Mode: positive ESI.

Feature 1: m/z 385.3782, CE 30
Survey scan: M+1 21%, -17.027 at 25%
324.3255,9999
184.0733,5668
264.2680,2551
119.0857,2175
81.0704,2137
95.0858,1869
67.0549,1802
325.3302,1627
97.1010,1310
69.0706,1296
Small ions: 119.0857 C9H11+, 97.1010 C7H13+, 95.0858 C7H11+, 81.0704 C6H9+. No formula scored well. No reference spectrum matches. tR 839 s.

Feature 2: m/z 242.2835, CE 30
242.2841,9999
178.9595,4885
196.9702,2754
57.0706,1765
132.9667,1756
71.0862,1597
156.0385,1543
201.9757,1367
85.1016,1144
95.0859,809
Small ions: 85.1016 C6H13+. No formula scored well. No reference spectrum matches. tR 814 s.

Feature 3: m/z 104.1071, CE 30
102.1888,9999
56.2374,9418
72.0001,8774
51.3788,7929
Composition C5H14NO+; not identified further. A better scan would help confirm this. Much of the strong signal is not assigned to this ion. tR 843 s.

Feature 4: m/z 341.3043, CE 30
57.0706,9999 (C4H9+)
71.0861,9916 (C5H11+)
85.1017,6572 (C6H13+)
341.3046,6332 (C21H41O3+ precursor)
95.0859,5219 (C7H11+)
228.1254,4558
299.3132,4460
58.0659,3991
301.1407,3349
282.2789,3318
Probably MG 18:0, C21H42O4, as [M+H-H2O]+. Estimated probability 0.77. The spectrum may be mixed. tR 819 s.

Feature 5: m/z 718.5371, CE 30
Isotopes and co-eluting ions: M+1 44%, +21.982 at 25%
577.5180,9999
184.0733,7729 (C5H15NO4P+)
95.0858,6650 (C7H11+)
83.0860,5336 (C6H11+)
81.0703,5229 (C6H9+)
109.1014,4157 (C8H13+)
57.0706,3784 (C4H9+)
71.0861,3767 (C5H11+)
69.0704,3359 (C5H9+)
97.1014,3344 (C7H13+)
Composition C39H77NO8P+; not identified further. Class: Glycerophospholipids. Estimated probability 1.00. tR 819 s.

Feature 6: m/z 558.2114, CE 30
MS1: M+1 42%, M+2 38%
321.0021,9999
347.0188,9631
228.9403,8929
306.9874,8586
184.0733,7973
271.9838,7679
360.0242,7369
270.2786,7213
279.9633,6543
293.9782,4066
No formula scored well. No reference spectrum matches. tR 839 s.

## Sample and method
Species: Mus musculus
Instrument: Thermo Q Exactive Orbitrap
Sample: strain: C57BL/6; method: positive mode; time: day 21 after surgery; material: kidney; treatment: sham surgery
Dataset: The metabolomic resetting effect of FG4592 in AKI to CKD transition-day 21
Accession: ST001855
